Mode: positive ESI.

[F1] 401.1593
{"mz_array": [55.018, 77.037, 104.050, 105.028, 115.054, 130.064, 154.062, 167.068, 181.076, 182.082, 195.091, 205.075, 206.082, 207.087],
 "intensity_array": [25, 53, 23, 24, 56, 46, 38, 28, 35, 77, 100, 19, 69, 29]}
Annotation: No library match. Formula candidates: C23H21N4O3+, score 0.14. By mass alone: 115.054 C9H7+, 55.018 C3H3O+. RT 1.5 min.

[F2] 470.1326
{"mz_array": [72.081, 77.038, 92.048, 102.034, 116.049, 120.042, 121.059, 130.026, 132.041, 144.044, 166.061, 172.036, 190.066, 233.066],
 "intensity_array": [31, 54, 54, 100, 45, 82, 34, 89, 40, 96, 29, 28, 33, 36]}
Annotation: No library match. No formula scored well. By mass alone: 102.034 C7H4N+, 72.081 C4H10N+. RT 1.6 min.

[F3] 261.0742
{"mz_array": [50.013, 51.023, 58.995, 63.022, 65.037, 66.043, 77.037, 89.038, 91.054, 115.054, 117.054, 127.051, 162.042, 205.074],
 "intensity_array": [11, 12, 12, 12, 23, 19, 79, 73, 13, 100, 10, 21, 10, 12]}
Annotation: Best ion formula, uncertain: C14H13O5+. RT 1.7 min.
Assigned peaks: 51.023 C4H3+; 63.022 C5H3+; 65.037 C5H5+; 77.037 C6H5+; 89.038 C7H5+; 91.054 C7H7+; 115.054 C9H7+

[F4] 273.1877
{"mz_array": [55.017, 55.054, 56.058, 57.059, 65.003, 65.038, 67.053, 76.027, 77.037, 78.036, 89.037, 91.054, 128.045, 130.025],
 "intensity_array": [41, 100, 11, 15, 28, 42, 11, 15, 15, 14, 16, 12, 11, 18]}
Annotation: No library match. Formula candidates: C15H29O2S+, score 0.23. By mass alone: 55.054 C4H7+, 55.017 C3H3O+. RT 2.2 min.

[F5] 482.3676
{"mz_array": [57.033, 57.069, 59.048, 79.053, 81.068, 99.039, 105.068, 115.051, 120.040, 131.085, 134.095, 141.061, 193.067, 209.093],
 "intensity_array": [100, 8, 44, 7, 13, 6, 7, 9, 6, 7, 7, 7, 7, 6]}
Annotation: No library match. No formula scored well. By mass alone: 131.085 C10H11+, 59.048 C3H7O+, 57.069 C4H9+, 57.033 C3H5O+. RT 2.3 min.

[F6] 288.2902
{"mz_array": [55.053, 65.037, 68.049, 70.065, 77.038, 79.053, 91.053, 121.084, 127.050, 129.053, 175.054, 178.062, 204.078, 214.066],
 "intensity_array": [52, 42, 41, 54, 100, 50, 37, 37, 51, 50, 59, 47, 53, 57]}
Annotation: Composition C17H38NO2+; not identified further. A better scan would help confirm this. Some main peaks are unassigned, so the spectrum may be mixed. RT 2.3 min.

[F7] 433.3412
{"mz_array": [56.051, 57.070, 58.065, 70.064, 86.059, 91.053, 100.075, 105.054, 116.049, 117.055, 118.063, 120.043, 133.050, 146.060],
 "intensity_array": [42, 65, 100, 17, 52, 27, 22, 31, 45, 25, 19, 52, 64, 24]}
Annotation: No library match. No formula scored well. By mass alone: 105.054 C4H9O3+, 86.059 C4H8NO+, 70.064 C4H8N+, 58.065 C3H8N+, 57.070 C4H9+, 56.051 C3H6N+. Commonly read as 70.064 (proline immonium), though other structures fit. RT 2.7 min.

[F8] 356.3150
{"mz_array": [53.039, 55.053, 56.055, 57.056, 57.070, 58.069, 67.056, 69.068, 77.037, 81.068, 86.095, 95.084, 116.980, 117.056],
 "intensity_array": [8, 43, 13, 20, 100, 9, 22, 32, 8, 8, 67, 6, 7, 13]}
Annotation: Likely formula C21H41NO3 ([M+H]+, ion C21H42NO3+). RT 2.8 min.
Assigned peaks: 53.039 C4H5+; 55.053 C4H7+; 57.070 C4H9+; 67.056 C5H7+; 69.068 C5H9+; 77.037 C6H5+; 86.095 C5H12N+; 95.084 C7H11+; 117.056 C5H9O3+

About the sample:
Source: Antarctic bacteria
Mass spectrometer: Agilent QTOF
Medium: YES
Study: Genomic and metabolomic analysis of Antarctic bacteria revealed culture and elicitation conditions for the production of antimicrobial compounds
